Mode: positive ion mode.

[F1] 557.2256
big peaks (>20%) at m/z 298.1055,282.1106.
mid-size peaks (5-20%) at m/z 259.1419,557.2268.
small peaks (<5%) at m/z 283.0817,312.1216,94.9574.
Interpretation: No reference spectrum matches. Candidate ion formulas, none certain: C30H34N2NaO7+ 0.11. Eluted at 9.7 min.

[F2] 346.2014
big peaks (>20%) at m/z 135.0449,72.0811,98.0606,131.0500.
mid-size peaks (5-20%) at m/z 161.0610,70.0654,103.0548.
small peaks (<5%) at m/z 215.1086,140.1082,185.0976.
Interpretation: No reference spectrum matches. No formula scored well. Small ions: 98.0606 C5H8NO+, 72.0811 C4H10N+, 70.0654 C4H8N+. Eluted at 9.7 min.

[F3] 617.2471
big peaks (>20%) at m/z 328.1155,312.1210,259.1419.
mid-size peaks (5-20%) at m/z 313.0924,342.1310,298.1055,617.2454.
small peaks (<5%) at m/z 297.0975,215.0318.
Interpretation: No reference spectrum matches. Candidate ion formulas, none certain: C32H38N2NaO9+ 0.31. Eluted at 9.8 min.

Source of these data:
Organism: Piper
Mass spectrometer: Orbitrap ID-X
Preparation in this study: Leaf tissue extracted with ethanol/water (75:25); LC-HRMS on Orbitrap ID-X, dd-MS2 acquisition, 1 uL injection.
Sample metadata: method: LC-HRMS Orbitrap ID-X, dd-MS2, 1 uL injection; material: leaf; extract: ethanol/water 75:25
Data set: Piper Plants LC-HRMS Screening
Keywords: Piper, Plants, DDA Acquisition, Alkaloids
